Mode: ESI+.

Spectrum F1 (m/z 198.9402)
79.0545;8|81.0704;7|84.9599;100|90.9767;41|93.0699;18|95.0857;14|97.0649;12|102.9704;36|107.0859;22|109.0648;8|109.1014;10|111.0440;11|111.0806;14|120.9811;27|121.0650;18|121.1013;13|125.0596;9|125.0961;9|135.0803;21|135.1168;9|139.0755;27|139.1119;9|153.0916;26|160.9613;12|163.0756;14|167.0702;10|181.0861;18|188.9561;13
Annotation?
Likely calcium adduct ion: CaCH3O9+. Retention time: 0.6 min.

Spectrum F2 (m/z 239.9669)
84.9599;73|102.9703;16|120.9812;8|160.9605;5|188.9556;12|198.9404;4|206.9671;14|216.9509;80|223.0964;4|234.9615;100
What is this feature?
Likely inorganic or metal-containing ion. Retention time: 0.6 min.

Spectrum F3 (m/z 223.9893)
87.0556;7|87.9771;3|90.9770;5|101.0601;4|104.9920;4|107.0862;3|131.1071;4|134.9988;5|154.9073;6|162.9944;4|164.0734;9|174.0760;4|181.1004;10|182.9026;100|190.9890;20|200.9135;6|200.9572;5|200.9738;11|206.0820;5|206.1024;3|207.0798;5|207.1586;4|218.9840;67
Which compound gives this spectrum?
Likely inorganic or metal-containing ion. Retention time: 0.6 min.

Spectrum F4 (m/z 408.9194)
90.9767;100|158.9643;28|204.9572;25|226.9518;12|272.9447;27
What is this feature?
Likely inorganic or metal-containing ion. Retention time: 0.6 min.

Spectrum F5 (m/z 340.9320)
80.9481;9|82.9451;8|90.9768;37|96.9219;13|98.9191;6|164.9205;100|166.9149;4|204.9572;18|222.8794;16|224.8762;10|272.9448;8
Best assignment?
Likely inorganic or metal-containing ion. Retention time: 0.6 min.

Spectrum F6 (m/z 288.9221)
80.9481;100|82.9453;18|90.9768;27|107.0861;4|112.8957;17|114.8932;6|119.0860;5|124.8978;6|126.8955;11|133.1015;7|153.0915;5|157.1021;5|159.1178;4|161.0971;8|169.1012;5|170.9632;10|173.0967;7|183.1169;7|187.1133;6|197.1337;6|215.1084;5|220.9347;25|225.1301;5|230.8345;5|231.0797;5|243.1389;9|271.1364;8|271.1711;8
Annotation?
Likely inorganic or metal-containing ion. This scan alone may not settle the call. Retention time: 0.6 min.

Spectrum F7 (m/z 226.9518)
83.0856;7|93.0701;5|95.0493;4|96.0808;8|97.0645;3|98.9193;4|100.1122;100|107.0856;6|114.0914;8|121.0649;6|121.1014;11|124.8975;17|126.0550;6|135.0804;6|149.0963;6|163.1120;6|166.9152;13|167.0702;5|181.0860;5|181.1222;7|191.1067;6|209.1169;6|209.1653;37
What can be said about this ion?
Likely salt cluster ion: C3H3O6Na4+. This scan alone may not settle the call. Retention time: 0.6 min.

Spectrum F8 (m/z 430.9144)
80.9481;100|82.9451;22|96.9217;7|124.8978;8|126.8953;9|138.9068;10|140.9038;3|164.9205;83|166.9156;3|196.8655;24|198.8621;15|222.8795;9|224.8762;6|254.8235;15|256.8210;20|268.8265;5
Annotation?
Likely inorganic or metal-containing ion. Retention time: 0.6 min.

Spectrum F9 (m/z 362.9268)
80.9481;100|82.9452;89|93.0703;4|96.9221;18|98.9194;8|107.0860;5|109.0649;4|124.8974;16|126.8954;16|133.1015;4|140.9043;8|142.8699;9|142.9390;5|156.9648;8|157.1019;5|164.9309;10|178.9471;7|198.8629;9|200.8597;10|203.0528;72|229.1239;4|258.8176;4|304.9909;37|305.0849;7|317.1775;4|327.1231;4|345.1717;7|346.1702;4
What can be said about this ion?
Likely inorganic or metal-containing ion. Retention time: 0.6 min.

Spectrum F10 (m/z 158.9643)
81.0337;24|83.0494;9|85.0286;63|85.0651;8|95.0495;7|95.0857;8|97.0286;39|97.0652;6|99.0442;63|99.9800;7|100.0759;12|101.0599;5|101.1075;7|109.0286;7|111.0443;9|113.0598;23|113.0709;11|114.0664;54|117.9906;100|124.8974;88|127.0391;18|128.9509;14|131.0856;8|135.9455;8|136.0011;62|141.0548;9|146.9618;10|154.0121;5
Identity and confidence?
Likely inorganic or metal-containing ion. This scan alone may not settle the call. Retention time: 0.6 min.

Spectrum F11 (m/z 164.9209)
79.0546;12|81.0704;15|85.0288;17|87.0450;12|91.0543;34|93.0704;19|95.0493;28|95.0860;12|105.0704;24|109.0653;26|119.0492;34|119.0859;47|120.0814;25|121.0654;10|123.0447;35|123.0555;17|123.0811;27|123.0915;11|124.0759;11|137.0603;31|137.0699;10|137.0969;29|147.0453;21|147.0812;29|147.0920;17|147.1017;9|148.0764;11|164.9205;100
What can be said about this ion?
No formula scored well. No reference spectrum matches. Retention time: 0.6 min.

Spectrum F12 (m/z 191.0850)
75.0444;4 <C3H7O2+ (C4H8N2S lost)>|81.0337;12 <C5H5O+ (C2H10N2OS lost)>|83.0494;4 <C5H7O+ (C2H8N2OS lost)>|85.0286;14 <C4H5O2+ (C3H10N2S lost)>|85.0651;4 <C5H9O+ (C2H6N2OS lost)>|87.0443;11 <C4H7O2+ (C3H8N2S lost)>|95.0493;5 <C6H7O+ (CH8N2OS lost)>|96.9952;8|97.0284;10 <C5H5O2+ (C2H10N2S lost)>|99.0441;21 <C5H7O2+ (C2H8N2S lost)>|101.0601;4 <C5H9O2+ (C2H6N2S lost)>|105.9631;8|109.0285;3|109.0651;3 <C7H9O+ (H6N2OS lost)>|111.0442;9 <C6H7O2+ (CH8N2S lost)>|113.0600;8 <C6H9O2+ (CH6N2S lost)>|114.0552;3 <C5H8NO2+ (C2H7NS lost)>|127.0392;6|131.0862;3|132.0809;3|132.1018;3 <C6H14NO2+ (CHNS lost)>|145.1010;6|146.0965;5|159.0652;4|173.0955;3|173.1081;3|174.0916;4|191.0838;100 <C7H15N2O2S+ (precursor)>
What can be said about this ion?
Likely formula C7H14N2O2S ([M+H]+, ion C7H15N2O2S+). This scan alone may not settle the call. Retention time: 0.6 min.

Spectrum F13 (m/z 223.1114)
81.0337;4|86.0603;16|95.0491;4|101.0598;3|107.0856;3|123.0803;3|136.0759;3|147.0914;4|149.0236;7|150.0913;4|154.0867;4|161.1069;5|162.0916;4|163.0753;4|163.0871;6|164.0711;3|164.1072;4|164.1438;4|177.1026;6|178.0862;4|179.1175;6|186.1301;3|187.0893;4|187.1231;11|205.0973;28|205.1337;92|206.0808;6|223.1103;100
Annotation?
Best ion formula, uncertain: C8H19N2O3S+. This scan alone may not settle the call. Retention time: 0.6 min.

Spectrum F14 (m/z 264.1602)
134.0965;1 <C9H12N+ (C6H10O3 lost)>|144.0656;2 <C6H10NO3+ (C9H12 lost)>|160.1121;1 <C11H14N+ (C4H8O3 lost)>|176.1064;1 <C11H14NO+ (C4H8O2 lost)>|178.0863;1 <C10H12NO2+ (C5H10O lost)>|190.0864;1 <C11H12NO2+ (C4H10O lost)>|190.1226;1 <C12H16NO+ (C3H6O2 lost)>|200.1064;1 <C13H14NO+ (C2H8O2 lost)>|202.1231;1 <C13H16NO+ (C2H6O2 lost)>|204.1021;1 <C12H14NO2+ (C3H8O lost)>|204.1384;1 <C13H18NO+ (C2H4O2 lost)>|218.1176;2 <C13H16NO2+ (C2H6O lost)>|218.1528;1|220.1321;1|228.1028;1|228.1389;1 <C15H18NO+ (2 H2O lost)>|246.1121;6|246.1497;2 <C15H20NO2+ (H2O lost)>|247.1108;1|264.1595;100 <C15H22NO3+ (precursor)>
Best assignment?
The ion is C15H22NO3+. Retention time: 0.7 min.

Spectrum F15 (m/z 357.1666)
86.0967;1|96.0809;8 <C6H10N+>|97.0649;1|111.0442;1|113.1075;3 <C6H13N2+>|114.0915;42 <C6H12NO+>|130.0869;1|131.1181;11 <C6H15N2O+>|156.1021;2 <C8H14NO2+>|209.1651;9 <C12H21N2O+ (C4H4O6 lost)>|223.1445;2|225.1380;3 <C15H17N2+ (CH8O7 lost)>|226.1916;3|227.1757;37 <C12H23N2O2+ (C4H2O5 lost)>|239.1394;3 <C12H19N2O3+ (C4H6O4 lost)>|244.2023;26|254.1630;16 <C13H22N2O3+•>|293.1507;2|298.1536;1|322.2495;4|339.1210;2|339.1622;3|339.2754;5|340.0990;1|340.2602;14|357.1666;100 <C16H25N2O7+ (precursor)>
Identity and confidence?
Best ion formula, uncertain: C16H25N2O7+. Another ion of the same compound would help confirm this. Retention time: 0.7 min.

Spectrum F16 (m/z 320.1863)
148.1120;1 <C10H14N+ (C8H12O4 lost)>|164.1433;1 <C11H18N+ (C7H8O4 lost)>|176.1436;1 <C12H18N+ (C6H8O4 lost)>|178.0860;1 <C10H12NO2+ (C8H14O2 lost)>|204.1381;1 <C13H18NO+ (C5H8O3 lost)>|206.0499;1|220.1339;1 <C13H18NO2+ (C5H8O2 lost)>|230.1543;2 <C15H20NO+ (C3H6O3 lost)>|246.1493;3 <C15H20NO2+ (C3H6O2 lost)>|256.1335;1 <C16H18NO2+ (C2H8O2 lost)>|258.1497;1 <C16H20NO2+ (C2H6O2 lost)>|267.0866;1|274.1456;1|274.1808;1 <C17H24NO2+ (CH2O2 lost)>|276.1623;1|278.1387;1 <C15H20NO4+ (C3H6 lost)>|284.1294;1|284.1655;1 <C18H22NO2+ (2 H2O lost)>|285.0969;1|302.1409;3|302.1761;2 <C18H24NO3+ (H2O lost)>|303.1349;1|320.1862;100 <C18H26NO4+ (precursor)>
Annotation?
Best ion formula, uncertain: C18H26NO4+. Retention time: 0.7 min.

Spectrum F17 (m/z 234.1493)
146.0966;1 <C10H12N+ (C4H8O2 lost)>|160.1118;1 <C11H14N+ (C3H6O2 lost)>|173.0834;1 <C11H11NO+•>|174.1276;1 <C12H16N+ (C2H4O2 lost)>|176.1072;1 <C11H14NO+ (C3H6O lost)>|181.0859;1|188.1072;3 <C12H14NO+ (C2H6O lost)>|188.1428;1 <C13H18N+ (CH2O2 lost)>|190.1224;1 <C12H16NO+ (C2H4O lost)>|199.0967;1|202.1233;1 <C13H16NO+ (CH4O lost)>|206.1168;1|216.1025;6|216.1382;3 <C14H18NO+ (H2O lost)>|216.1724;1|217.1094;1|234.1490;100 <C14H20NO2+ (precursor)>
Best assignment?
The ion is C14H20NO2+. Retention time: 0.7 min.

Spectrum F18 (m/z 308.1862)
110.0601;1 <C6H8NO+ (C11H18O3 lost)>|111.0442;1 <C6H7O2+ (C11H19NO2 lost)>|119.0856;1 <C9H11+ (C8H15NO4 lost)>|124.1120;1 <C8H14N+ (C9H12O4 lost)>|126.0913;1 <C7H12NO+ (C10H14O3 lost)>|135.0442;1 <C8H7O2+ (C9H19NO2 lost)>|138.0552;1 <C7H8NO2+ (C10H18O2 lost)>|208.1331;1 <C12H18NO2+ (C5H8O2 lost)>|248.1278;1 <C14H18NO3+ (C3H8O lost)>|248.1654;1 <C15H22NO2+ (C2H4O2 lost)>|262.1107;1|262.1446;1 <C15H20NO3+ (C2H6O lost)>|262.1808;1 <C16H24NO2+ (CH2O2 lost)>|264.1949;1|272.1651;1 <C17H22NO2+ (2 H2O lost)>|290.1046;2|290.1412;2|290.1760;2 <C17H24NO3+ (H2O lost)>|291.1005;1|291.1345;2|308.1860;100 <C17H26NO4+ (precursor)>
Annotation?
The ion is C17H26NO4+. This scan alone may not settle the call. Retention time: 0.7 min.

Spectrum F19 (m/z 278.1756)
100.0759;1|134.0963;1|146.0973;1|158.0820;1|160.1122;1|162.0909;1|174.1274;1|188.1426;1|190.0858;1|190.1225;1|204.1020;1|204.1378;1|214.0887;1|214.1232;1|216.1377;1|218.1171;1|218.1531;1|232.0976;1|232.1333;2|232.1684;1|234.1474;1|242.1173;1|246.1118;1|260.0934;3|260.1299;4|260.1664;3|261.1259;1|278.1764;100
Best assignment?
Best ion formula, uncertain: C16H24NO3+. Retention time: 0.7 min.

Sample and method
Source given for the study: environmental samples
Mass spectrometer: Q Exactive
Study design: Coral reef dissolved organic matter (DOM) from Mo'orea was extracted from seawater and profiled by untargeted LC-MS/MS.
Material: seawater DOM (PPL extract)
Setting: coral reef, Mo'orea
Method: Q Exactive LC-MS/MS, PPL extract
Project: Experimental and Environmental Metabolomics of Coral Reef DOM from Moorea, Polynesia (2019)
